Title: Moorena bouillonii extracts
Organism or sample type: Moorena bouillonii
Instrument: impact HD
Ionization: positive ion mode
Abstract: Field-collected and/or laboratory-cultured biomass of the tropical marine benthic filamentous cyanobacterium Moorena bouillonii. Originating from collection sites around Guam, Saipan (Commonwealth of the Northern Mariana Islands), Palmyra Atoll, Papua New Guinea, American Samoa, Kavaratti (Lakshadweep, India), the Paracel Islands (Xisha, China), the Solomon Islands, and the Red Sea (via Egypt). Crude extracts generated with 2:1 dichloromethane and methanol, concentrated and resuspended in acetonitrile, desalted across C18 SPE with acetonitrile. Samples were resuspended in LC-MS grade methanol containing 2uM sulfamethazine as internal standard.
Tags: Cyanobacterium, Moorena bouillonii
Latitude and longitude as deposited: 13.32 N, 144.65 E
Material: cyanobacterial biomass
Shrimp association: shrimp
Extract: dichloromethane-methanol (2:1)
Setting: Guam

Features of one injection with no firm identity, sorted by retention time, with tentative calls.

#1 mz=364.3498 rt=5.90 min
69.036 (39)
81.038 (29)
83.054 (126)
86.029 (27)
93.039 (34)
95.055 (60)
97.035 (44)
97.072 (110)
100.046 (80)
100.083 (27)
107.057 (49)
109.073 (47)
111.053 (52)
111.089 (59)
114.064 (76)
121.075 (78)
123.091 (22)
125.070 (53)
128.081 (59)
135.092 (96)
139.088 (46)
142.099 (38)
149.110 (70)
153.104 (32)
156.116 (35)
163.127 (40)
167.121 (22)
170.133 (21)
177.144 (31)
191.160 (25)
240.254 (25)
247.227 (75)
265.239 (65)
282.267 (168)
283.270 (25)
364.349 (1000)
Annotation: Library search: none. No confident formula. Low-mass fragments fit 135.092 C8H11N2+.

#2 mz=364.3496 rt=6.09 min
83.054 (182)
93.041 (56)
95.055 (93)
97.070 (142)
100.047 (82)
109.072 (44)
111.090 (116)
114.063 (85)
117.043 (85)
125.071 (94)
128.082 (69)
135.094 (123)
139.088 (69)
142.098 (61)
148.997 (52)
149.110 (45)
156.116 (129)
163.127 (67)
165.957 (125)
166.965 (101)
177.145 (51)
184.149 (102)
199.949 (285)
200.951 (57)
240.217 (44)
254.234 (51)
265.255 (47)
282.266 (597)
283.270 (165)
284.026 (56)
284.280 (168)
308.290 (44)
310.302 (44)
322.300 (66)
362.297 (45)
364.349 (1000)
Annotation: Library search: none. No confident formula. Low-mass fragments fit 142.098 C6H12N3O+, 128.082 C5H10N3O+, 125.071 C6H9N2O+.

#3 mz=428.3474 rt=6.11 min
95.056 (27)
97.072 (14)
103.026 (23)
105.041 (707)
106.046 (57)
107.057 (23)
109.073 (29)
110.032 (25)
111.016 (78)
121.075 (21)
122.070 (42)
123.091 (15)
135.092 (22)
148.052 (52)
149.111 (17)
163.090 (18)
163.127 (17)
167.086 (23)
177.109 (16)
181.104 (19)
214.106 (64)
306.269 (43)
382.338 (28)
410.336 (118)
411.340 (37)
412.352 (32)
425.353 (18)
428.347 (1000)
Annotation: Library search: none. Candidate ion formulas, none certain: C23H46N3O4+ 0.21. Precursor loses H2O to 410.336.

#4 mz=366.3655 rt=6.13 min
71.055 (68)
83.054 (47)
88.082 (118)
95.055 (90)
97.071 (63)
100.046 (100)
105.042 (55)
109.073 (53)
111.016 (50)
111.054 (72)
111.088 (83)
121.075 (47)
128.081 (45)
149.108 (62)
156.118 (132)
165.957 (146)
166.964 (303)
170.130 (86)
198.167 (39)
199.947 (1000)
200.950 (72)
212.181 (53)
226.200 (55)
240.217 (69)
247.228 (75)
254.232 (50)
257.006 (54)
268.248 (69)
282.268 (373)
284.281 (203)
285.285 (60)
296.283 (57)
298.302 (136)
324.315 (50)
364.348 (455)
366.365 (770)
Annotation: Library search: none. No confident formula. Precursor loses C5H8 to 298.302. Low-mass fragments fit 149.108 C9H13N2+.

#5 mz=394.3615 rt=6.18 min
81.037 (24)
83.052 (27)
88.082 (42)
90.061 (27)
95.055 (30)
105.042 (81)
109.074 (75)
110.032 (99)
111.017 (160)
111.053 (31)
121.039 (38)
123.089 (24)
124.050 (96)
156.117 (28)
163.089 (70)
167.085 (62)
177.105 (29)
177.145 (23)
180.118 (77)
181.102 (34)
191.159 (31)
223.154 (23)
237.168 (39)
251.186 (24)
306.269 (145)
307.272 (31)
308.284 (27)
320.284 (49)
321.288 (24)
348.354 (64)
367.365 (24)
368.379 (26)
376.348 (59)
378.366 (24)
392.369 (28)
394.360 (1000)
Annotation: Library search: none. No confident formula.

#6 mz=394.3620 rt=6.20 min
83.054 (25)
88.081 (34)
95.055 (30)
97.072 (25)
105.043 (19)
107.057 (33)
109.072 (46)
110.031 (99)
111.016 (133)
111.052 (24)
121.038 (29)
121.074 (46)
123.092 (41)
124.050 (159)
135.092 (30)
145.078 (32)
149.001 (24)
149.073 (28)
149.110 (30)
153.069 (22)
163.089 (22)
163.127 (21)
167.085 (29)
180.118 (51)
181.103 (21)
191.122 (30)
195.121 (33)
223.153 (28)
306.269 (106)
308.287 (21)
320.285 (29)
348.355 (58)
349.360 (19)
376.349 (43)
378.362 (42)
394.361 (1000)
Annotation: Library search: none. No confident formula. Precursor loses CH2O2 to 348.355. Low-mass fragments fit 135.092 C8H11N2+, 124.050 C5H6N3O+, 123.092 C7H11N2+.

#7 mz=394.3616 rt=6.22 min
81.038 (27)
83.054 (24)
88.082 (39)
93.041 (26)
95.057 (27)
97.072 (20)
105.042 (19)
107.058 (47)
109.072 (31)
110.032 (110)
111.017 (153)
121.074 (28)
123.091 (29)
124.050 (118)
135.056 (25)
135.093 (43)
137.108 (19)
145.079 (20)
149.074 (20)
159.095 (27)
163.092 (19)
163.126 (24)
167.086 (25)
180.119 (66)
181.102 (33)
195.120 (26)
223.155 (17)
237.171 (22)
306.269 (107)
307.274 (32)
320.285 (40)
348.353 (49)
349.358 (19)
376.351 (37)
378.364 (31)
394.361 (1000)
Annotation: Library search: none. No confident formula. Precursor loses H2O to 376.351. Low-mass fragments fit 123.091 C7H11N2+.

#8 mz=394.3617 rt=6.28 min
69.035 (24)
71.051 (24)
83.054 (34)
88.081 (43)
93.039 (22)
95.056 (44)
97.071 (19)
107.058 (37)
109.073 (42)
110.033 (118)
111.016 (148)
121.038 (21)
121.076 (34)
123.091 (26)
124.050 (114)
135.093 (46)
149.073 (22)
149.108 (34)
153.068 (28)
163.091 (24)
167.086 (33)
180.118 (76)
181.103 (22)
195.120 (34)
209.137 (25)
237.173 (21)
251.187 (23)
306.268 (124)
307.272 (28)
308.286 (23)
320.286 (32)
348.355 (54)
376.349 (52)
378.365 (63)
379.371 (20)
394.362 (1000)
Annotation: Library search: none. No confident formula. Precursor loses H2O to 376.349, CH2O2 to 348.355. Low-mass fragments fit 124.050 C5H6N3O+, 121.076 C7H9N2+.

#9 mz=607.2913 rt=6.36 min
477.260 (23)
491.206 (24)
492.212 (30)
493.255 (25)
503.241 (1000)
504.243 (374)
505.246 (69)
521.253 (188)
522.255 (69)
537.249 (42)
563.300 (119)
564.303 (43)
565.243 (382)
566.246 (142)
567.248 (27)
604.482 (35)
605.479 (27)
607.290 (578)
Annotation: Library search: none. No confident formula. Precursor loses C3H6 to 565.243, CO2 to 563.300.

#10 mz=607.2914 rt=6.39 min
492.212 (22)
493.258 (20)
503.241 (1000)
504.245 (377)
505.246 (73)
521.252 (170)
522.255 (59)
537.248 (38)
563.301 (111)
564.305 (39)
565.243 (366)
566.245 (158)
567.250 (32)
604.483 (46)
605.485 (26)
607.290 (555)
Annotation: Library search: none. No confident formula. Precursor loses C3H6 to 565.243, CO2 to 563.301.

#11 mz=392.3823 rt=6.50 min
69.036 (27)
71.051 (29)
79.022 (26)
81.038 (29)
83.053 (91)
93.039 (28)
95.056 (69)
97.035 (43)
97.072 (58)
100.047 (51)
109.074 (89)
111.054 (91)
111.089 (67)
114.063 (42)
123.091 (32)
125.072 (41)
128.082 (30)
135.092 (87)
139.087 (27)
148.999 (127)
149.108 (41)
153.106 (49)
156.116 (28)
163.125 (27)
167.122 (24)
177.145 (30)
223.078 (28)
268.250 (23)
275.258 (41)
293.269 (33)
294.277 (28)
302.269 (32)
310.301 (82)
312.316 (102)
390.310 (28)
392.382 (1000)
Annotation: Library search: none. No confident formula. Low-mass fragments fit 139.087 C7H11N2O+, 128.082 C5H10N3O+, 125.072 C6H9N2O+, 123.091 C7H11N2+.

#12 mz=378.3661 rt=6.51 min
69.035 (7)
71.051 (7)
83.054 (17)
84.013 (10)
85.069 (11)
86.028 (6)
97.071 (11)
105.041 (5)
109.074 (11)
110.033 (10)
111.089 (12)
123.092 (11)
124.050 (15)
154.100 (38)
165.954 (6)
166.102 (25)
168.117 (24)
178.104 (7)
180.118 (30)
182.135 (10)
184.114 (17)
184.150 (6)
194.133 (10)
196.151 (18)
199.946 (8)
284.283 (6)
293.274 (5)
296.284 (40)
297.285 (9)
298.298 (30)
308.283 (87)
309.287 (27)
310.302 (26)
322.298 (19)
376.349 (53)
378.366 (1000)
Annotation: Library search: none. No confident formula. Low-mass fragments fit 124.050 C5H6N3O+, 123.092 C7H11N2+.

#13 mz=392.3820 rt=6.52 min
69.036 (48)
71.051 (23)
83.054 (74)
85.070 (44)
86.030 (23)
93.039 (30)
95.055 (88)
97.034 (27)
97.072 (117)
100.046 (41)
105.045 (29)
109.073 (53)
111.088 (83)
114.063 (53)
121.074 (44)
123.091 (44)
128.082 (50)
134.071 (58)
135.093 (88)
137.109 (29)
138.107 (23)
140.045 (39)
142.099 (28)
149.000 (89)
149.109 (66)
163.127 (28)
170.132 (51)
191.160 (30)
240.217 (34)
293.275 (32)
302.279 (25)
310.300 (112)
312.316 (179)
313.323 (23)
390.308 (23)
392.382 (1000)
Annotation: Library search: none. No confident formula. Low-mass fragments fit 128.082 C5H10N3O+, 123.091 C7H11N2+, 105.045 C6H5N2+.

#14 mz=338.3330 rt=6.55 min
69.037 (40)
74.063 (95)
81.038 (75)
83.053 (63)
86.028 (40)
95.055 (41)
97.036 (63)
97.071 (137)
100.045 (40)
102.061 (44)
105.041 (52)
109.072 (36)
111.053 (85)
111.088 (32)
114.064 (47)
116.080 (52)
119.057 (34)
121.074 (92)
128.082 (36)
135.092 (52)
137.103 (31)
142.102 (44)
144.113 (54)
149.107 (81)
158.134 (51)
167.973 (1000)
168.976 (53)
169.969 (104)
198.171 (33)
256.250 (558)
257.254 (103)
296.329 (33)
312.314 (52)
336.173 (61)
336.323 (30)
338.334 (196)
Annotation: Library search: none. No confident formula. Low-mass fragments fit 135.092 C8H11N2+.

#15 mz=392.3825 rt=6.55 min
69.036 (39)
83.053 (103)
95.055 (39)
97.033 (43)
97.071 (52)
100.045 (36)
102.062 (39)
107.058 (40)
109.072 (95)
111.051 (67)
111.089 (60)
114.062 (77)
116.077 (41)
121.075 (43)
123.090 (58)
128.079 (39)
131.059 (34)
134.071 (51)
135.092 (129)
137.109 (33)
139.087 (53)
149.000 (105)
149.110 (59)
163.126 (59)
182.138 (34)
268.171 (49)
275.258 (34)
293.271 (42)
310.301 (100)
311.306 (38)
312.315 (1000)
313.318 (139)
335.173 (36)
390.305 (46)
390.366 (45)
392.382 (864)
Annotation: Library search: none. No confident formula. Low-mass fragments fit 139.087 C7H11N2O+, 135.092 C8H11N2+, 134.071 C7H8N3+.
